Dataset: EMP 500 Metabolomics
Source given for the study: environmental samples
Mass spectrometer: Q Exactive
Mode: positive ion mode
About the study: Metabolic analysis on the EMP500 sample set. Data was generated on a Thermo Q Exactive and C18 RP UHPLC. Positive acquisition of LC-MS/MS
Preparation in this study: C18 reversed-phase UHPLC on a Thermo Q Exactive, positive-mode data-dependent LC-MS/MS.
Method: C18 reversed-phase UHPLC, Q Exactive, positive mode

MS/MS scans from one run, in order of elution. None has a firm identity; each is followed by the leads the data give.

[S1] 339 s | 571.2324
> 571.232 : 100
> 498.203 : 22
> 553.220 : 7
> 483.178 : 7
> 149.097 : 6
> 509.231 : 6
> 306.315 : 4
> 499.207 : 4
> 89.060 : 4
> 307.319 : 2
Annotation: Ion C33H32N4NaO4+, likely [M+Na]+ of C33H32N4O4; structure open. Likely class: Tetrapyrroles and derivatives. Another ion of the same compound would help confirm this. Confidence 0.72.
Peaks:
m/z 571.232 C33H32N4NaO4+ precursor
m/z 553.220 C33H30N4NaO3+
m/z 509.231 C32H30N4NaO+
m/z 498.203 C32H29NNaO3+
m/z 483.178 C29H24N4NaO2+
m/z 149.097 C10H13O+

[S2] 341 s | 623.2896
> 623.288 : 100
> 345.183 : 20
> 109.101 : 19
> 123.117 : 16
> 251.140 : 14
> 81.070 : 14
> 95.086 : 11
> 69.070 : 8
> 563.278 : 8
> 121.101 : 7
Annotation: By mass alone: 123.117 C9H15+, 121.101 C9H13+, 109.101 C8H13+, 95.086 C7H11+, 81.070 C6H9+, 69.070 C5H9+.

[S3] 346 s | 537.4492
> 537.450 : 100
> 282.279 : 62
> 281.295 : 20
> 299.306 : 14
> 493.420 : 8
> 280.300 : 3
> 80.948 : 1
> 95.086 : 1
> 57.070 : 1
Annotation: Composition C31H62NaO5+; not identified further. Another ion of the same compound would help confirm this.

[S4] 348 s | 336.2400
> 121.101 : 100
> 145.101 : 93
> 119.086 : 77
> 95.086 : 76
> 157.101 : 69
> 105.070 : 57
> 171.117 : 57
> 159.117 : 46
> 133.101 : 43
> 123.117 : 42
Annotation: By mass alone: 171.117 C13H15+, 159.117 C12H15+, 157.101 C12H13+, 145.101 C11H13+, 133.101 C10H13+, 123.117 C9H15+, 121.101 C9H13+, 119.086 C9H11+, 105.070 C8H9+, 95.086 C7H11+.

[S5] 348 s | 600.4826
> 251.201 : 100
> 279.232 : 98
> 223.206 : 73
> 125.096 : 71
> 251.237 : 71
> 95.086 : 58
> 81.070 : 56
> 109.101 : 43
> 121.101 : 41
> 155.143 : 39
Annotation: Ranked ion formulas (unconfirmed): C34H66NO7+ (96% of fragment height). Assuming C34H66NO7+: main product ions: 279.232 C18H31O2+, 251.237 C17H31O+, 251.201 C16H27O2+, 223.206 C15H27O+, 155.143 C10H19O+, 125.096 C8H13O+, 121.101 C9H13+, 109.101 C8H13+, 95.086 C7H11+, 81.070 C6H9+.

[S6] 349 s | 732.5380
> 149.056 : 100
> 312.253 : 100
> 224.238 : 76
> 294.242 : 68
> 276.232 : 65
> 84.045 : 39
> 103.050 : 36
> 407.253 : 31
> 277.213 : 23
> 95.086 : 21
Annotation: By mass alone: 103.050 C3H7N2O2+, 95.086 C7H11+, 84.045 C4H6NO+.

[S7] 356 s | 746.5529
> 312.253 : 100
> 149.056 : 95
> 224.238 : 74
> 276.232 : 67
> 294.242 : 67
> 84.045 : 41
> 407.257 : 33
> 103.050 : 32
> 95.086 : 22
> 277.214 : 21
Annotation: By mass alone: 95.086 C7H11+, 84.045 C4H6NO+.

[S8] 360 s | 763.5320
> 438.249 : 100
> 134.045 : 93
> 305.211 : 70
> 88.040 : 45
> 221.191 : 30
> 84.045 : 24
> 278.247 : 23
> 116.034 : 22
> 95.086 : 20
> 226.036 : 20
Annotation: By mass alone: 116.034 C4H6NO3+, 95.086 C7H11+, 88.040 C3H6NO2+, 84.045 C4H6NO+.

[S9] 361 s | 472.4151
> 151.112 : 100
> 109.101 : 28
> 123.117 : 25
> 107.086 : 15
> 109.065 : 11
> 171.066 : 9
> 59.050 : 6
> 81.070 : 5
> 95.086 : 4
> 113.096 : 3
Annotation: Ranked ion formulas (unconfirmed): C31H54NO2+ (84% of fragment height). Top candidate: [M+H]+ of C31H53NO2. Assuming C31H54NO2+: fragments: 151.112 C10H15O+, 123.117 C9H15+, 109.101 C8H13+, 109.065 C7H9O+, 107.086 C8H11+, 81.070 C6H9+, 59.050 C3H7O+.

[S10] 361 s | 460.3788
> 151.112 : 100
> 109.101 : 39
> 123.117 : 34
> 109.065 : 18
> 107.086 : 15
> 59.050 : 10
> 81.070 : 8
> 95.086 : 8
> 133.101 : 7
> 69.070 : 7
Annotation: Ion C29H50NO3+, likely [M+NH4]+ of C29H46O3; structure open. Likely class: Prenol lipids. Confidence 0.84.
Peaks:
m/z 151.112 C10H15O+
m/z 133.101 C10H13+
m/z 123.117 C9H15+
m/z 109.101 C8H13+
m/z 109.065 C7H9O+
m/z 107.086 C8H11+
m/z 95.086 C7H11+
m/z 81.070 C6H9+
m/z 69.070 C5H9+
m/z 59.050 C3H7O+

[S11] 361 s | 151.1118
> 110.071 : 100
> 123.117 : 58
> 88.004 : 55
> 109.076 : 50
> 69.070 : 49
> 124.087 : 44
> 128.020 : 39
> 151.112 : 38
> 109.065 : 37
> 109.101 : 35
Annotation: Mass differences fit CO to 123.117, C2H2O to 109.101, C3H6 to 109.065. By mass alone: 123.117 C9H15+, 109.101 C8H13+, 109.076 C6H9N2+, 69.070 C5H9+.

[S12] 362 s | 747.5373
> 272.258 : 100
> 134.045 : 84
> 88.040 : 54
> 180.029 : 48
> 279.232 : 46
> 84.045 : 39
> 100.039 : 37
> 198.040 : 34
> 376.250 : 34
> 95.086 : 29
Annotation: By mass alone: 100.039 C4H6NO2+, 95.086 C7H11+, 88.040 C3H6NO2+, 84.045 C4H6NO+.

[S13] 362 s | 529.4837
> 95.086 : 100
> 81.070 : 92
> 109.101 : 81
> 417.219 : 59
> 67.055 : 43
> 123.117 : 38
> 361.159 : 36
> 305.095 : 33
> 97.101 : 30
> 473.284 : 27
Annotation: Best ion formula, uncertain: C32H65O5+. Confidence 0.57.
Peaks:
m/z 123.117 C9H15+
m/z 109.101 C8H13+
m/z 97.101 C7H13+
m/z 95.086 C7H11+
m/z 81.070 C6H9+
m/z 67.055 C5H7+

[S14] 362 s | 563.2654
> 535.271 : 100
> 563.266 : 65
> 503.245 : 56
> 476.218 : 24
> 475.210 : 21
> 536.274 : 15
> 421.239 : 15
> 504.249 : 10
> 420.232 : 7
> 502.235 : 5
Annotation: Best ion formula, uncertain: C34H35N4O4+. Likely class: Tetrapyrroles and derivatives. Confidence 0.82.
Peaks:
m/z 563.266 C34H35N4O4+ precursor
m/z 535.271 C33H35N4O3+
m/z 503.245 C32H31N4O2+
Possible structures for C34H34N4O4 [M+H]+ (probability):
0.20 C=CC1=C(C)c2cc3[nH]c(cc4nc(cc5[nH]c(cc1n2)c(C)c5CCC(=O)O)C(CCOC=O)=C4C)c(C)c3C=C
0.80 something else

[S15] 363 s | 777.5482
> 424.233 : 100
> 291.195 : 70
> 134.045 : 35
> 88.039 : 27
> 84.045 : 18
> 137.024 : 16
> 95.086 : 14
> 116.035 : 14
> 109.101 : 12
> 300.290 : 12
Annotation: By mass alone: 116.035 C4H6NO3+, 109.101 C8H13+, 95.086 C7H11+, 88.039 C3H6NO2+, 84.045 C4H6NO+.

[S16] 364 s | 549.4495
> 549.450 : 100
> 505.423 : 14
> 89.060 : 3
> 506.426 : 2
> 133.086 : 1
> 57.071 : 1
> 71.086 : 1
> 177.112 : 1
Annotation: Ion C32H62NaO5+, likely [M+Na]+ of C32H62O5; structure open. Another ion of the same compound would help confirm this. Confidence 0.75.
Peaks:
m/z 549.450 C32H62NaO5+ precursor
m/z 71.086 C5H11+
m/z 57.071 C4H9+

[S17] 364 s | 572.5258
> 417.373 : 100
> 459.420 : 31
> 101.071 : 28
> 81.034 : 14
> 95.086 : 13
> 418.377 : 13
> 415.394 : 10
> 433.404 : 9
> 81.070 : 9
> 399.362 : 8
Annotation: By mass alone: 101.071 C4H9N2O+, 95.086 C7H11+, 81.070 C6H9+.

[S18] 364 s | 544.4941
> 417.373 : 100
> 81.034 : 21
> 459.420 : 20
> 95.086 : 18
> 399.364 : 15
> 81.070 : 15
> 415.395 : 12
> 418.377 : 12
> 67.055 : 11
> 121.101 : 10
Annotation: Ion C32H66NO5+, likely [M+NH4]+ of C32H62O5; structure open. Some main peaks are unassigned, so the spectrum may be mixed.

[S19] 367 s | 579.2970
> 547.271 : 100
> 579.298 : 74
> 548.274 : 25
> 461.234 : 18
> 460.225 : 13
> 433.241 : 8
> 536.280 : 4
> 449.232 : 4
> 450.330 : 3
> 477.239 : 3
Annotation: Ion C35H39N4O4+, likely [M+H]+ of C35H38N4O4; structure open. Likely class: Tetrapyrroles and derivatives. Confidence 0.89.
Peaks:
m/z 579.298 C35H39N4O4+ precursor
m/z 547.271 C34H35N4O3+
m/z 461.234 C30H29N4O+
m/z 433.241 C29H29N4+
Possible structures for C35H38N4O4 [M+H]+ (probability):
0.26 C=Cc1c2[nH]c(c1C)C=C1NC(=C3c4[nH]c(c(C)c4C(=O)C3C(=O)OC)C=c3[nH]c(c(C)c3CC)=C2)C(CCC=O)C1C
0.07 C=Cc1c2[nH]c(c1C)C=C1NC(=C3c4[nH]c(c(C)c4C(=O)C3C(=O)OC)C=c3[nH]c(c(C=O)c3CC)=C2)C(CCC)C1C
0.06 C=C1C(=O)c2c(C)c3cc4nc(cc5nc(cc6[nH]c(c1c2[nH]3)C(CCC(=O)OC)C6C)C(C)=C5COC)C(C)=C4CC
0.61 something else

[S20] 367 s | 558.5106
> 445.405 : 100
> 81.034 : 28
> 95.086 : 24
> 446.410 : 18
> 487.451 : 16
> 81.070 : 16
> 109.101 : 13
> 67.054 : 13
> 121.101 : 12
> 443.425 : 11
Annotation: Ranked ion formulas (unconfirmed): C33H68NO5+ (100% of fragment height). Top candidate: [M+NH4]+ of C33H64O5. Assuming C33H68NO5+: fragments: 487.451 C33H59O2+, 445.405 C30H53O2+, 443.425 C31H55O+, 121.101 C9H13+, 109.101 C8H13+, 95.086 C7H11+, 81.070 C6H9+, 81.034 C5H5O+, 67.054 C5H7+.

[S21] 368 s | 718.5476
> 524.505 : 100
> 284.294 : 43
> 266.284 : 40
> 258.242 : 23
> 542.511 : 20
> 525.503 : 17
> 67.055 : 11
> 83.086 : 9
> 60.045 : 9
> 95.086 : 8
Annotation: [M+H]+ of C39H75NO10; a weak lead is CCCCCCCCCCCCCCCC(O)C(COC1OC(C(=O)O)C(O)C(O)C1O)NC(=O)C(O)CCCCCCCCCCCCC or something close to it. Confidence 0.51.
Peaks:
m/z 525.503 C37H65O+
m/z 524.505 C33H66NO3+
m/z 284.294 C18H38NO+
m/z 266.284 C18H36N+
m/z 258.242 C15H32NO2+
m/z 95.086 C7H11+
m/z 83.086 C6H11+
m/z 67.055 C5H7+
m/z 60.045 C2H6NO+
Possible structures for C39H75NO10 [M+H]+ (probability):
0.51 CCCCCCCCCCCCCCCC(O)C(COC1OC(C(=O)O)C(O)C(O)C1O)NC(=O)C(O)CCCCCCCCCCCCC
0.49 something else

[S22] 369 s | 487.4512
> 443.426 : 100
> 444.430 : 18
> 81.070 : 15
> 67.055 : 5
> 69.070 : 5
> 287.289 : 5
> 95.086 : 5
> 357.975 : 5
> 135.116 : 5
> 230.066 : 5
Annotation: Ranked ion formulas (unconfirmed): C33H59O2+ (63% of fragment height). Assuming C33H59O2+: peaks explained: 443.426 C31H55O+, 135.116 C10H15+, 95.086 C7H11+, 81.070 C6H9+, 69.070 C5H9+, 67.055 C5H7+.

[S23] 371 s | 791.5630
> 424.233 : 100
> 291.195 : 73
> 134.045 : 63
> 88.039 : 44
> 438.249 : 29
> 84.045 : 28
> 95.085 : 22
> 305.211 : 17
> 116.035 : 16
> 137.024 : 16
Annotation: By mass alone: 116.035 C4H6NO3+, 95.085 C7H11+, 88.039 C3H6NO2+, 84.045 C4H6NO+.

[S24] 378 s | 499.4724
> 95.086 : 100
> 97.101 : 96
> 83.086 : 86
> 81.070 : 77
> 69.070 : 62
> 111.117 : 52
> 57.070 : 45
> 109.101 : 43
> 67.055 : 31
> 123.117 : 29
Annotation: Best ion formula, uncertain: C31H63O4+. Confidence 0.76.
Peaks:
m/z 123.117 C9H15+
m/z 111.117 C8H15+
m/z 109.101 C8H13+
m/z 97.101 C7H13+
m/z 95.086 C7H11+
m/z 83.086 C6H11+
m/z 81.070 C6H9+
m/z 69.070 C5H9+
m/z 67.055 C5H7+
m/z 57.070 C4H9+

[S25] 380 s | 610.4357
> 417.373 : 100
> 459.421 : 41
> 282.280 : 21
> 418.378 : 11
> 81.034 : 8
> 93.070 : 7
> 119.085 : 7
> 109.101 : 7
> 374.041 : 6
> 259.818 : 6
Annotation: By mass alone: 119.085 C9H11+, 109.101 C8H13+, 93.070 C7H9+, 81.034 C5H5O+.

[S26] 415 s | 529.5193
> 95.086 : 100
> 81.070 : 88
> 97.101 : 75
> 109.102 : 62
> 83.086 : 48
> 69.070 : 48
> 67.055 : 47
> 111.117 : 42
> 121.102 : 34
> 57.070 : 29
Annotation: Ranked ion formulas (unconfirmed): C33H69O4+ (100% of fragment height). Top candidate: [M+H]+ of C33H68O4. Assuming C33H69O4+: peaks explained: 121.102 C9H13+, 111.117 C8H15+, 109.102 C8H13+, 97.101 C7H13+, 95.086 C7H11+, 83.086 C6H11+, 81.070 C6H9+, 69.070 C5H9+, 67.055 C5H7+, 57.070 C4H9+.

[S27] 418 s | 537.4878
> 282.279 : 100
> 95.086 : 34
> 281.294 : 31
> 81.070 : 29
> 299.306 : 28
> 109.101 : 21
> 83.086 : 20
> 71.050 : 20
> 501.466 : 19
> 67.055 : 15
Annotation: Mass differences fit 2 H2O to 501.466. By mass alone: 109.101 C8H13+, 95.086 C7H11+, 83.086 C6H11+, 81.070 C6H9+, 71.050 C4H7O+, 67.055 C5H7+.

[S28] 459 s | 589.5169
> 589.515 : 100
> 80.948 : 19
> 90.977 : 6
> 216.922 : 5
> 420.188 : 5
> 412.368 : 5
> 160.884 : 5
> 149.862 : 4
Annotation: Best ion formula, uncertain: C36H70NaO4+. Another ion of the same compound would help confirm this.
